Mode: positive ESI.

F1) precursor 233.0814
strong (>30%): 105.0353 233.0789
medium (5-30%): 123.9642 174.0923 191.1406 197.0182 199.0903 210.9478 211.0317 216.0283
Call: The ion is C13H13O4+. Possibly formed in the source. Elutes at 5.0 min.

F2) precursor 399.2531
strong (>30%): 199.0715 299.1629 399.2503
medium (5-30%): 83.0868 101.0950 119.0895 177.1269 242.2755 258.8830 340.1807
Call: The ion is C18H40O7P+. A better scan would help confirm this. Elutes at 6.0 min.

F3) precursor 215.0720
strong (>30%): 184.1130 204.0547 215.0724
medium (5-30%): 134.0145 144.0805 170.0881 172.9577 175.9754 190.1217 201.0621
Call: Unknown. Elutes at 4.9 min.

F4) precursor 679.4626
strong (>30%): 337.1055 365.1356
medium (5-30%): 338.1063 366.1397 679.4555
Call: Tentative composition C33H68NaO12+. Another ion of the same compound would help confirm this. Elutes at 5.2 min.

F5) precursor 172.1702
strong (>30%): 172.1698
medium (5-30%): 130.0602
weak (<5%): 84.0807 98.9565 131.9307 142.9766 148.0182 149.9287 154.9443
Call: Tentative composition C10H22NO+. Elutes at 5.7 min.

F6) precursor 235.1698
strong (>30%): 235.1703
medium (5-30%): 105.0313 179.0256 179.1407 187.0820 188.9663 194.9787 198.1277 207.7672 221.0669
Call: Tentative composition C15H23O2+. A better scan would help confirm this. Elutes at 5.8 min.

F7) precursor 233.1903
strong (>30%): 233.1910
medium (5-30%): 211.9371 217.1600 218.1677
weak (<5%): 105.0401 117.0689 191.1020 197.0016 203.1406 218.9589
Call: Tentative composition C16H25O+. A better scan would help confirm this. Elutes at 6.3 min.

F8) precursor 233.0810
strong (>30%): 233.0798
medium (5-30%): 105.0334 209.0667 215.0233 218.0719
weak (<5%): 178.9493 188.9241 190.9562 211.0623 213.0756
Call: Tentative composition C13H13O4+. Possibly formed in the source. Elutes at 5.0 min.

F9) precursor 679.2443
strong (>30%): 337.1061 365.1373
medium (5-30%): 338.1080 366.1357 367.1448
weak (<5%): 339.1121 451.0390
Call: No annotation. Elutes at 6.0 min.

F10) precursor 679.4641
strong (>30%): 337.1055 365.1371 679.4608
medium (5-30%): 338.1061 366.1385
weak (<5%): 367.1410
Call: Tentative composition C33H68NaO12+. Another ion of the same compound would help confirm this. Elutes at 5.2 min.

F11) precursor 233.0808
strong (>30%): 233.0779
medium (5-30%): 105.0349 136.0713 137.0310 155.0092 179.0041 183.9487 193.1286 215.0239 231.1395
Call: No annotation. Elutes at 5.0 min.

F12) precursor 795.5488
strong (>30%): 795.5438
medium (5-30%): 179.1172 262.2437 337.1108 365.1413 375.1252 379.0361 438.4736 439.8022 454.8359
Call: Tentative composition C39H80NaO14+. Another ion of the same compound would help confirm this. Elutes at 5.8 min.

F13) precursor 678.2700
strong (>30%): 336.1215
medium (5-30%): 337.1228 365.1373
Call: Candidate ion formulas, none certain: C40H40NO9+ (92% of fragment height). Elutes at 4.9 min.

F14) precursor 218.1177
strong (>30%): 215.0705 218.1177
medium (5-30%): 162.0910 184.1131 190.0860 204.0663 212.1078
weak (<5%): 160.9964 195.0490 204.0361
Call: Ion C13H16NO2+, likely [M+H]+ of C13H15NO2; structure open. Elutes at 4.9 min.

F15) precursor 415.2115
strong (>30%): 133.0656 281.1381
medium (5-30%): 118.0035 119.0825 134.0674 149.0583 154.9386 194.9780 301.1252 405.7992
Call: Tentative composition C24H31O6+. Estimated probability 0.53. Elutes at 5.4 min.
Peak assignments: m/z 133.0656 C9H9O+; m/z 281.1381 C15H21O5+ (loss of C9H10O)

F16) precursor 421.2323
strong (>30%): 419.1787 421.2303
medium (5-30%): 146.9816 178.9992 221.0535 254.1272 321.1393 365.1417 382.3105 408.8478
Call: The ion is C18H39NaO7P+. Elutes at 6.0 min.

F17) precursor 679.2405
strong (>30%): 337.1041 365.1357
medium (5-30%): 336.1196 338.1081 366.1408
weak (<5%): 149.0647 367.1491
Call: Tentative composition C35H35N8O5S+. A better scan would help confirm this. Estimated probability 0.58. Elutes at 5.0 min.
Chance of each structure for C35H34N8O5S [M+H]+: [C-]#[N+]C(=Cc1cc2c(s1)-c1ccc(N(C)CCOC(=O)NCc3ccc(COc4nc(N)nc5nc[nH]c45)cc3)cc1C2(C)C)C(=O)OC: 14%; COC(=O)C(C#N)=Cc1cc2c(s1)-c1ccc(N(C)CCOC(=O)NCc3ccc(COc4nc(N)nc5nc[nH]c45)cc3)cc1C2(C)C: 7%; none of these: 79%
Peak assignments: m/z 336.1196 C16H14N7O2+

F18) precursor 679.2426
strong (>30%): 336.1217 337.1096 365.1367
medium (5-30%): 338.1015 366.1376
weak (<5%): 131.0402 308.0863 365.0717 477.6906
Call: Tentative composition C35H35N8O5S+. A better scan would help confirm this. Estimated probability 0.64. Elutes at 5.0 min.
Chance of each structure for C35H34N8O5S [M+H]+: [C-]#[N+]C(=Cc1cc2c(s1)-c1ccc(N(C)CCOC(=O)NCc3ccc(COc4nc(N)nc5nc[nH]c45)cc3)cc1C2(C)C)C(=O)OC: 14%; COC(=O)C(C#N)=Cc1cc2c(s1)-c1ccc(N(C)CCOC(=O)NCc3ccc(COc4nc(N)nc5nc[nH]c45)cc3)cc1C2(C)C: 7%; none of these: 79%

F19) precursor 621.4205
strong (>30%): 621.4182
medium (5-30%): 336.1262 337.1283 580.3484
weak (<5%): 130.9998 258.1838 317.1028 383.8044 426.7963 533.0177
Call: Tentative composition C30H62NaO11+. Another ion of the same compound would help confirm this. Elutes at 4.9 min.

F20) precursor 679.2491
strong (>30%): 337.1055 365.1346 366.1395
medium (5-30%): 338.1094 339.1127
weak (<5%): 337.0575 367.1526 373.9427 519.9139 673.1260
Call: Candidate ion formulas, none certain: C35H39N2O12+ (75% of fragment height). Elutes at 5.2 min.

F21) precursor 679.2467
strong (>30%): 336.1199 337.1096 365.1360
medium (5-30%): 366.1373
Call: Tentative composition C35H35N8O5S+. A better scan would help confirm this. Estimated probability 0.61. Elutes at 4.9 min.
Chance of each structure for C35H34N8O5S [M+H]+: [C-]#[N+]C(=Cc1cc2c(s1)-c1ccc(N(C)CCOC(=O)NCc3ccc(COc4nc(N)nc5nc[nH]c45)cc3)cc1C2(C)C)C(=O)OC: 14%; COC(=O)C(C#N)=Cc1cc2c(s1)-c1ccc(N(C)CCOC(=O)NCc3ccc(COc4nc(N)nc5nc[nH]c45)cc3)cc1C2(C)C: 7%; none of these: 79%
Peak assignments: m/z 336.1199 C16H14N7O2+

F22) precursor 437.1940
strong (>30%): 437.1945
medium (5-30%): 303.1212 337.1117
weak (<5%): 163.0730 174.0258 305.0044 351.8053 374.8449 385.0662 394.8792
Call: Tentative composition C24H30NaO6+. A better scan would help confirm this. Elutes at 5.1 min.

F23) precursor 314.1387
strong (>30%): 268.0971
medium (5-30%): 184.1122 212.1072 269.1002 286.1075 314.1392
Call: Likely Coumarin 314, CCOC(=O)c1cc2cc3c4c(c2oc1=O)CCCN4CCC3 (C18H19NO4, [M+H]+). Class: Coumarins and derivatives. Estimated probability 0.89. Elutes at 4.9 min.
Chance of each structure for C18H19NO4 [M+H]+: Coumarin 314, CCOC(=O)c1cc2cc3c4c(c2oc1=O)CCCN4CCC3: 89%; none of these: 11%
Peak assignments: m/z 184.1122 C13H14N+ (loss of C5H6O4); m/z 212.1072 C14H14NO+ (loss of C4H6O3); m/z 268.0971 C16H14NO3+ (loss of C2H6O); m/z 286.1075 C16H16NO4+ (loss of C2H4); m/z 314.1392 C18H20NO4+ precursor

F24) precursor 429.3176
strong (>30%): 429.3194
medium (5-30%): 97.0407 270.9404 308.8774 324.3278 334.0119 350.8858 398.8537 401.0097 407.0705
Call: Tentative composition C22H46NaO6+. A better scan would help confirm this. Elutes at 6.5 min.

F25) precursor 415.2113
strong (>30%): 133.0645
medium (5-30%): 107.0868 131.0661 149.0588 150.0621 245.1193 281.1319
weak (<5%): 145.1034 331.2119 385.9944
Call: Tentative composition C24H31O6+. Estimated probability 0.55. Elutes at 5.6 min.
Peak assignments: m/z 133.0645 C9H9O+; m/z 149.0588 C9H9O2+; m/z 281.1319 C22H17+ (loss of C2H14O6)

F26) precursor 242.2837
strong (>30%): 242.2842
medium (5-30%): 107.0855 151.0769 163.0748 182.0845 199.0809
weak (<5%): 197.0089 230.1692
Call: Tentative composition C16H36N+. Elutes at 5.0 min.

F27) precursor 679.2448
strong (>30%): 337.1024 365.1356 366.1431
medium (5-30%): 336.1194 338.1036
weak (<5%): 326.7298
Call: Tentative composition C35H35N8O5S+. A better scan would help confirm this. Estimated probability 0.69. Elutes at 5.0 min.
Chance of each structure for C35H34N8O5S [M+H]+: [C-]#[N+]C(=Cc1cc2c(s1)-c1ccc(N(C)CCOC(=O)NCc3ccc(COc4nc(N)nc5nc[nH]c45)cc3)cc1C2(C)C)C(=O)OC: 16%; COC(=O)C(C#N)=Cc1cc2c(s1)-c1ccc(N(C)CCOC(=O)NCc3ccc(COc4nc(N)nc5nc[nH]c45)cc3)cc1C2(C)C: 8%; none of these: 76%
Peak assignments: m/z 336.1194 C16H14N7O2+

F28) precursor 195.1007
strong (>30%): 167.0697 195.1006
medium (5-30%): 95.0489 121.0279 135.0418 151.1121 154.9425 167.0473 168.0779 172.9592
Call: Ion C11H15O3+, likely [M+H]+ of C11H14O3; structure open. Estimated probability 0.84. Elutes at 5.0 min.
Chance of each structure for C11H14O3 [M+H]+: Butyl paraben, CCCCOC(=O)c1ccc(O)cc1: 13%; none of these: 87%
Peak assignments: m/z 95.0489 C6H7O+ (loss of C5H8O2); m/z 121.0279 C7H5O2+ (loss of C4H10O); m/z 151.1121 C10H15O+ (loss of CO2); m/z 167.0697 C9H11O3+ (loss of C2H4); m/z 168.0779 C9H12O3+•; m/z 195.1006 C11H15O3+ precursor

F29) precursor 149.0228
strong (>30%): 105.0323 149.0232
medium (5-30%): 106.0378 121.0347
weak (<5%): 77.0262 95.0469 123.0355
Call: The ion is C8H5O3+. A better scan would help confirm this. Elutes at 6.1 min.

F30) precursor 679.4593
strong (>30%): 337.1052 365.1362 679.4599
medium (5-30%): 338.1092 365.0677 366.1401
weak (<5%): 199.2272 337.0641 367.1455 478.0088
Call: Tentative composition C33H68NaO12+. Another ion of the same compound would help confirm this. Elutes at 5.2 min.

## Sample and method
Mass spectrometer: maXis
Preparation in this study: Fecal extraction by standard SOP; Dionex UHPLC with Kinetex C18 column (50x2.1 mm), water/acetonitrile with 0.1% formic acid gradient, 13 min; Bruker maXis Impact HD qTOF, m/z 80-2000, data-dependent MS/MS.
Run type: pooled QC
Title: Danone fermentation study
